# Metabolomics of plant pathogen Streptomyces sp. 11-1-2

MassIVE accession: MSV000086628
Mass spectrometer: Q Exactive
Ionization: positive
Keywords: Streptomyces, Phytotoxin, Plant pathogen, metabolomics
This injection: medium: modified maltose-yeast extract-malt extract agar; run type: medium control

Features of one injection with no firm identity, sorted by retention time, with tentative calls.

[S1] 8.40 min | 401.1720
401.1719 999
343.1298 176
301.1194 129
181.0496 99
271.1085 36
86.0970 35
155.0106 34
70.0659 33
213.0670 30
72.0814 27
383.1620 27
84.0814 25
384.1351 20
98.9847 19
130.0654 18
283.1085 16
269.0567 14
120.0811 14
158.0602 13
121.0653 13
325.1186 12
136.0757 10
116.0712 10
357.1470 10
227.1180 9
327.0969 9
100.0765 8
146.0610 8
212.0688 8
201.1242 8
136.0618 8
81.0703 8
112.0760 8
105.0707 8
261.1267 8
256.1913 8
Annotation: Ion C16H30N2NaO6S+, likely [M+Na]+ of C16H30N2O6S; structure open.
Peak assignments: 70.0659: C4H8N+ | 72.0814: C4H10N+ | 81.0703: C6H9+ | 84.0814: C5H10N+ | 86.0970: C5H12N+ | 100.0765: C5H10NO+ | 105.0707: C8H9+ | 112.0760: C6H10NO+ | 116.0712: C5H10NO2+ | 120.0811: C8H10N+ | 121.0653: C8H9O+ | 130.0654: C9H8N+ | 136.0757: C8H10NO+ | 146.0610: C9H8NO+ | 158.0602: C10H8NO+ | 181.0496: C9H9O4+ | 201.1242: C9H17N2O3+ | 227.1180: C14H15N2O+ | 256.1913: C14H26NO3+ | 261.1267: C11H21N2O3S+ | 269.0567: C9H14N2NaO4S+ | 271.1085: C10H20N2NaO3S+ | 283.1085: C11H20N2NaO3S+ | 301.1194: C11H22N2NaO4S+ | 325.1186: C13H22N2NaO4S+ (loss of C3H8O2) | 343.1298: C13H24N2NaO5S+ (loss of C3H6O) | 357.1470: C14H26N2NaO5S+ (loss of C2H4O) | 383.1620: C16H28N2NaO5S+ (loss of H2O) | 401.1719: C16H30N2NaO6S+ (precursor)

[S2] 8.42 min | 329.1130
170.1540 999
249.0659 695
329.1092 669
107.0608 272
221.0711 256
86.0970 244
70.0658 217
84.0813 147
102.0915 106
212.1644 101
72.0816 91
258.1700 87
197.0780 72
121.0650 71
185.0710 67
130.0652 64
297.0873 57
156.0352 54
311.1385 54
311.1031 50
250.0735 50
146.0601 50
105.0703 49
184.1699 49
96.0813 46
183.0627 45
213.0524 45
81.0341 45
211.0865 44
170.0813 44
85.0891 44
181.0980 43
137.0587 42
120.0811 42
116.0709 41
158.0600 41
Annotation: Fragments with one fitting formula: 130.0652 C9H8N+, 121.0650 C8H9O+, 107.0608 C6H7N2+, 102.0915 C5H12NO+, 86.0970 C5H12N+, 84.0813 C5H10N+, 70.0658 C4H8N+. Formula: undetermined. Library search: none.

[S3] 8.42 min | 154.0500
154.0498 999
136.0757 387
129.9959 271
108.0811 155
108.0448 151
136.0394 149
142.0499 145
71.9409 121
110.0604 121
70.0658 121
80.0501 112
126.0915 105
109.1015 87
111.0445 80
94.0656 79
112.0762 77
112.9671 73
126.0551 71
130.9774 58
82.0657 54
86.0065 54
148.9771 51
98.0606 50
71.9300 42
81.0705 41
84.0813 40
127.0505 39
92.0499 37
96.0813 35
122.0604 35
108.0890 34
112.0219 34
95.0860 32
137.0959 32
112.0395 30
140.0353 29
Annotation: Ion C7H8NO3+, likely [M+H]+ of C7H7NO3; structure open.

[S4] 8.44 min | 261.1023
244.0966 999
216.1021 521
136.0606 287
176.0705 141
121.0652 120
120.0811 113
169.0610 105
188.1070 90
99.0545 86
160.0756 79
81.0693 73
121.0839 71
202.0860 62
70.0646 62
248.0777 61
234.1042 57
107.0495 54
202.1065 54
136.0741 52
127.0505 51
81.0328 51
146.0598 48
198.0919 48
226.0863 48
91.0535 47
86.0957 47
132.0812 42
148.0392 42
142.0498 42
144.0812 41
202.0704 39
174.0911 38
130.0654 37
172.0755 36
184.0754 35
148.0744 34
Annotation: Fragments with one fitting formula: 169.0610 C7H9N2O3+, 127.0505 C5H7N2O2+, 121.0652 C8H9O+, 120.0811 C8H10N+, 107.0495 C7H7O+. Formula: undetermined. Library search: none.

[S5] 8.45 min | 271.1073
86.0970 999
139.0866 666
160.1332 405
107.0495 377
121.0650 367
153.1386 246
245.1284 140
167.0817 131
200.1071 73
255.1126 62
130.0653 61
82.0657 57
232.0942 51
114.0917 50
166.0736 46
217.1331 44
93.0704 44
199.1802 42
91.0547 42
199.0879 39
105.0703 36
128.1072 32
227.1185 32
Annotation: Composition C15H15N2O3+; not identified further. This ion alone may not settle the call.

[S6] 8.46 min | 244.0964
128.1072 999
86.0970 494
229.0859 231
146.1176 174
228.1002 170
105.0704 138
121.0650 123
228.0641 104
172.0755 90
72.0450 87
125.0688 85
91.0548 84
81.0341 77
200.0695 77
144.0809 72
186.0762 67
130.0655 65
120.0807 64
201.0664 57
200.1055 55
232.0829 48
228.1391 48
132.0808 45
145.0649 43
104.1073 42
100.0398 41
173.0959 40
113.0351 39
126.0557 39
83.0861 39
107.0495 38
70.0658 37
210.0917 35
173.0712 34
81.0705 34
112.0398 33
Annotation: Formula candidates: C14H14NO3+ 0.65. The first would be C14H13NO3 as [M+H]+. Assuming C14H14NO3+: main product ions: 173.0959 C12H13O+, 172.0755 C11H10NO+, 145.0649 C10H9O+, 144.0809 C10H10N+, 132.0808 C9H10N+, 130.0655 C9H8N+, 121.0650 C8H9O+, 120.0807 C8H10N+, 105.0704 C8H9+, 100.0398 C4H6NO2+, 91.0548 C7H7+, 81.0341 C5H5O+, 72.0450 C3H6NO+. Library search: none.

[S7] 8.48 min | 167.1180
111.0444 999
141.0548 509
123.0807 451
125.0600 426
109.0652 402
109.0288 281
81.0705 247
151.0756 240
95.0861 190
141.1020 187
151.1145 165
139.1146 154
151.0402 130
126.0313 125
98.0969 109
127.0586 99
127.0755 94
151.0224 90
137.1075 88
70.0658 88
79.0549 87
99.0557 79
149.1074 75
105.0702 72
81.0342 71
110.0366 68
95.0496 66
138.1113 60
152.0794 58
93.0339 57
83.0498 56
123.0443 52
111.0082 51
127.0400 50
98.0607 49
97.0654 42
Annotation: Best ion formula, uncertain: C9H15N2O+. The call may need more than this one scan. Much of the strong signal is not assigned to this ion.

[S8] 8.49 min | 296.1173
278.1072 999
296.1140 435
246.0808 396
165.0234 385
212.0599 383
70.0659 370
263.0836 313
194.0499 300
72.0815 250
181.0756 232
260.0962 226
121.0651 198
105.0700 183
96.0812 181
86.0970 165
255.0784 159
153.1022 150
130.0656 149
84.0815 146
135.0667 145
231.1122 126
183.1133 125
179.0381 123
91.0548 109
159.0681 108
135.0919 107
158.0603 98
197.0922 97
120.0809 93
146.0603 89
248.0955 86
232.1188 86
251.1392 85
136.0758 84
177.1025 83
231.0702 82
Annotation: Neutral losses: H2O to 278.1072, 2 H2O to 260.0962. Formula candidates: C12H18N5O2S+ 0.82. The first would be C12H17N5O2S as [M+H]+. Assuming C12H18N5O2S+: peaks explained: 278.1072 C12H16N5OS+, 260.0962 C12H14N5S+, 246.0808 C11H12N5S+, 232.1188 C11H14N5O+, 231.0702 C11H11N4S+, 212.0599 C7H10N5OS+, 194.0499 C7H8N5S+, 183.1133 C9H15N2O2+, 181.0756 C4H13N4O2S+, 179.0381 C7H7N4S+, 177.1025 C10H13N2O+, 165.0234 C6H5N4S+, 158.0603 C10H8NO+, 153.1022 C8H13N2O+, 146.0603 C9H8NO+, 136.0758 C8H10NO+, 135.0919 C8H11N2+, 135.0667 C6H7N4+, 130.0656 C9H8N+, 121.0651 C8H9O+, 120.0809 C8H10N+, 105.0700 C8H9+, 96.0812 C6H10N+, 91.0548 C7H7+, 86.0970 C5H12N+, 84.0815 C5H10N+, 72.0815 C4H10N+, 70.0659 C4H8N+. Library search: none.

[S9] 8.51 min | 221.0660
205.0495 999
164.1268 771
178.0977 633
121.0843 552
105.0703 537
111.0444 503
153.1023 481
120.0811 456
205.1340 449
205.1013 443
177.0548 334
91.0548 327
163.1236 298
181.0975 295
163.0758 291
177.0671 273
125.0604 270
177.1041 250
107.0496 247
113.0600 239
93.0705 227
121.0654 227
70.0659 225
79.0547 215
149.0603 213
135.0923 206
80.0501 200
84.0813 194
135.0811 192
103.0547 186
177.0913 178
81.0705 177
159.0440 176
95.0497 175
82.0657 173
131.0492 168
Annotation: Fragments with one fitting formula: 113.0600 C6H9O2+, 111.0444 C6H7O2+, 82.0657 C5H8N+, 80.0501 C5H6N+. Formula: undetermined. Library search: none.

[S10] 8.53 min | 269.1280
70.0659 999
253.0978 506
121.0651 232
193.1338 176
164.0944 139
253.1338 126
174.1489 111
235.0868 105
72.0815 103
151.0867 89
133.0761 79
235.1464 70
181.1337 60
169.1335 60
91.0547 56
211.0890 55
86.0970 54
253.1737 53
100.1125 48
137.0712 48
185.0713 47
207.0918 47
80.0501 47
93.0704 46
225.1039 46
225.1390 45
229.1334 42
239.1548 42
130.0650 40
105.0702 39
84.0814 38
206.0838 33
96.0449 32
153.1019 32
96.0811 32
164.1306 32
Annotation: Best ion formula, uncertain: C16H17N2O2+. The call may need more than this one scan.
Peak assignments: 70.0659: C4H8N+ | 72.0815: C4H10N+ | 80.0501: C5H6N+ | 91.0547: C7H7+ | 93.0704: C7H9+ | 121.0651: C8H9O+ | 133.0761: C8H9N2+ | 137.0712: C7H9N2O+ | 151.0867: C8H11N2O+ | 164.0944: C9H12N2O+• | 185.0713: C11H9N2O+ (loss of C5H8O) | 207.0918: C14H11N2+ (loss of C2H6O2) | 225.1390: C15H17N2+ (loss of CO2) | 235.0868: C15H11N2O+ (loss of CH6O) | 253.0978: C15H13N2O2+ (loss of CH4)

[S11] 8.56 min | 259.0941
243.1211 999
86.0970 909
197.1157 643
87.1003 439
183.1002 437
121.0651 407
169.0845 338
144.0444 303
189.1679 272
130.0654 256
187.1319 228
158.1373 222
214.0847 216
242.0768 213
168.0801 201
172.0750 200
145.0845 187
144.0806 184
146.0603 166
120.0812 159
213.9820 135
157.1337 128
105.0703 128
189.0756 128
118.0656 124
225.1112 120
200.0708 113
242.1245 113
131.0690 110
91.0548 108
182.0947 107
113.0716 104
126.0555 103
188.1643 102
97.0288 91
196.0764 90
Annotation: Fragments with one fitting formula: 130.0654 C9H8N+, 126.0555 C6H8NO2+, 121.0651 C8H9O+, 120.0812 C8H10N+, 118.0656 C8H8N+, 113.0716 C5H9N2O+, 105.0703 C8H9+, 97.0288 C5H5O2+, 91.0548 C7H7+, 86.0970 C5H12N+. Formula: undetermined. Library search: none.

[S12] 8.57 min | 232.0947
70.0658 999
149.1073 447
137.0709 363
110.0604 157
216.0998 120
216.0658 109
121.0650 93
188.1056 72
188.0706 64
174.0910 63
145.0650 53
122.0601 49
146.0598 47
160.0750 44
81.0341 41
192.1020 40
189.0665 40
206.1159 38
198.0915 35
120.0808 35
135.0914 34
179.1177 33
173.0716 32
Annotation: Best ion formula, uncertain: C11H15NNaO3+. This ion alone may not settle the call.
Peak assignments: 70.0658: C4H8N+ | 81.0341: C5H5O+ | 110.0604: C6H8NO+ | 121.0650: C8H9O+ | 122.0601: C7H8NO+ | 145.0650: C10H9O+ (loss of CH6NNaO2) | 146.0598: C9H8NO+ (loss of C2H7NaO2) | 160.0750: C10H10NO+ (loss of CH5NaO2) | 174.0910: C11H12NO+ (loss of H3NaO2) | 188.1056: C10H15NNaO+ (loss of CO2) | 192.1020: C11H14NO2+ (loss of HNaO)

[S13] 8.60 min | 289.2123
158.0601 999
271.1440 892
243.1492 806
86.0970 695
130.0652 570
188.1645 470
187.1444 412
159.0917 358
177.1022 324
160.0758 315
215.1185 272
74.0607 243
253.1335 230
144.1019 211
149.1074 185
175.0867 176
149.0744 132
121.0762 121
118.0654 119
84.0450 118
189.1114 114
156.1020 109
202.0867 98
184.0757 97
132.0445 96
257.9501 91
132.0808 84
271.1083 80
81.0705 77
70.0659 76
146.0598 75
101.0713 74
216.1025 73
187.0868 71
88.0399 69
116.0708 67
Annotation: Fragments with one fitting formula: 156.1020 C8H14NO2+, 144.1019 C7H14NO2+, 116.0708 C5H10NO2+, 101.0713 C4H9N2O+, 88.0399 C3H6NO2+, 86.0970 C5H12N+, 84.0450 C4H6NO+, 81.0705 C6H9+, 74.0607 C3H8NO+. Formula: undetermined. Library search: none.

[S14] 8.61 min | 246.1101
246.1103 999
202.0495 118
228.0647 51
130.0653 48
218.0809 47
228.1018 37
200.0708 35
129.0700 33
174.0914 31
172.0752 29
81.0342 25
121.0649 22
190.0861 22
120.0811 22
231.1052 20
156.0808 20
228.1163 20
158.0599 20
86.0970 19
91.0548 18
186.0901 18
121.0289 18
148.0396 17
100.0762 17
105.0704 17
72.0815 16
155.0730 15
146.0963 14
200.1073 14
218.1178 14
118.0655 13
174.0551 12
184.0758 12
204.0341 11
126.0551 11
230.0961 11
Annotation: Neutral losses: C2H4O2 to 186.0901. Fragments with one fitting formula: 146.0963 C10H12N+, 126.0551 C6H8NO2+, 121.0649 C8H9O+, 120.0811 C8H10N+, 118.0655 C8H8N+, 105.0704 C8H9+, 100.0762 C5H10NO+, 91.0548 C7H7+, 86.0970 C5H12N+, 81.0342 C5H5O+. Formula: undetermined. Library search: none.

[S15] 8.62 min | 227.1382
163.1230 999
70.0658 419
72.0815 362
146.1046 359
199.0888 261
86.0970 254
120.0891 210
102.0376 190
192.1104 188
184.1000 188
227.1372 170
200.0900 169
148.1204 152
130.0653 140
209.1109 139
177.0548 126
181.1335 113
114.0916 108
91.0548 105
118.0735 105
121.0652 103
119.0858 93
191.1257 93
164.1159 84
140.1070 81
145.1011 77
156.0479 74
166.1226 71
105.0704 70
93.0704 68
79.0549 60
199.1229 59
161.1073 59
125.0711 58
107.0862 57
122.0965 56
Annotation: Best ion formula, uncertain: C11H19N2O3+. A better scan would help confirm this.
Peak assignments: 70.0658: C4H8N+ | 72.0815: C4H10N+ | 79.0549: C6H7+ | 86.0970: C5H12N+ | 91.0548: C7H7+ | 93.0704: C7H9+ | 105.0704: C8H9+ | 107.0862: C8H11+ | 114.0916: C6H12NO+ | 119.0858: C9H11+ | 121.0652: C8H9O+ | 125.0711: C6H9N2O+ | 130.0653: C9H8N+ (loss of C2H11NO3) | 140.1070: C8H14NO+ (loss of C3H5NO2) | 161.1073: C10H13N2+ (loss of CH6O3) | 163.1230: C10H15N2+ (loss of CH2O2 + H2O) | 166.1226: C10H16NO+ (loss of CH3NO2) | 181.1335: C10H17N2O+ (loss of CH2O2) | 227.1372: C11H19N2O3+ (precursor)

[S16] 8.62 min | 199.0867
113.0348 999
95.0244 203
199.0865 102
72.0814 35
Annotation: Fragments with one fitting formula: 95.0244 C4H3N2O+. Formula: undetermined. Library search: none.
